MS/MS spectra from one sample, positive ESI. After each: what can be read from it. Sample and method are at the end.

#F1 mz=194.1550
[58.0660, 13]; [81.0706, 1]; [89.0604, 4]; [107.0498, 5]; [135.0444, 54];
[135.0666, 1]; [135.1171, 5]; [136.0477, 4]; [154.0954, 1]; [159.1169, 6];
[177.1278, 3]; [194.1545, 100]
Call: C12H20NO+; most likely C12H19NO as [M+H]+. No structure assigned. It comes off at 1.2 min.

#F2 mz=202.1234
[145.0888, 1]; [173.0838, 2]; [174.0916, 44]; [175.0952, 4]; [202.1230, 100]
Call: Tentatively 6-ethoxy-2,4-dimethylquinoline, CCOc1ccc2nc(C)cc(C)c2c1 (C13H15NO, [M+H]+). It comes off at 1.3 min.
Candidates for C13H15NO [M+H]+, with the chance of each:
- 0.66 6-ethoxy-2,4-dimethylquinoline, CCOc1ccc2nc(C)cc(C)c2c1
- 0.34 not listed

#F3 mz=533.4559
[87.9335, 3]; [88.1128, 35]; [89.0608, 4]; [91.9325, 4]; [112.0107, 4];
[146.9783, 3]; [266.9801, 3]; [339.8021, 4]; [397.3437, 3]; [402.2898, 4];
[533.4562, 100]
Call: Composition C32H62NaO4+; not identified further. This ion alone may not settle the call. It comes off at 1.3 min.

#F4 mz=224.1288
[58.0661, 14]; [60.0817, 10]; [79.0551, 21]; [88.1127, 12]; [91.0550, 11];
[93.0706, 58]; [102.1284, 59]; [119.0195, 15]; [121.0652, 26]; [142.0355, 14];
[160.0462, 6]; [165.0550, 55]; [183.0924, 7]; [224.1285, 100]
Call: Composition C12H18NO3+; not identified further. It comes off at 1.3 min.

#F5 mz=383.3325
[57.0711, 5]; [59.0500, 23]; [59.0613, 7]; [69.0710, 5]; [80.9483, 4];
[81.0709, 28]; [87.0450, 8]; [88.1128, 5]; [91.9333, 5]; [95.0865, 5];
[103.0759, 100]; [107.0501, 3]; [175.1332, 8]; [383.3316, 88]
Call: Composition C27H43O+; not identified further. This scan alone may not settle the call. It comes off at 1.4 min.

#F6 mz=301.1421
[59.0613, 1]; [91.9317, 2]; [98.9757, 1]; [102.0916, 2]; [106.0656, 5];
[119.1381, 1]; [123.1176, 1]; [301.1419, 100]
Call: Small ions: 123.1176 C9H15+, 106.0656 C7H8N+, 59.0613 C2H7N2+. It comes off at 1.4 min.

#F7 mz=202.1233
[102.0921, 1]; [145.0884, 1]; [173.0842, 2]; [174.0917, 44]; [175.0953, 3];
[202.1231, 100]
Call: Tentatively 6-ethoxy-2,4-dimethylquinoline, CCOc1ccc2nc(C)cc(C)c2c1 (C13H15NO, [M+H]+). It comes off at 1.4 min.
Candidates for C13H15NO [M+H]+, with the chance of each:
- 0.66 6-ethoxy-2,4-dimethylquinoline, CCOc1ccc2nc(C)cc(C)c2c1
- 0.34 not listed

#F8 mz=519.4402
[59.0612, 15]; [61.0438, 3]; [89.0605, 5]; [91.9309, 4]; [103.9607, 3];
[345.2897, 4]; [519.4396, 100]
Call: Tentative composition C31H60NaO4+. This ion alone may not settle the call. It comes off at 1.5 min.

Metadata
Organism or sample type: Homo sapiens
MS platform: Q-Exactive
Preparation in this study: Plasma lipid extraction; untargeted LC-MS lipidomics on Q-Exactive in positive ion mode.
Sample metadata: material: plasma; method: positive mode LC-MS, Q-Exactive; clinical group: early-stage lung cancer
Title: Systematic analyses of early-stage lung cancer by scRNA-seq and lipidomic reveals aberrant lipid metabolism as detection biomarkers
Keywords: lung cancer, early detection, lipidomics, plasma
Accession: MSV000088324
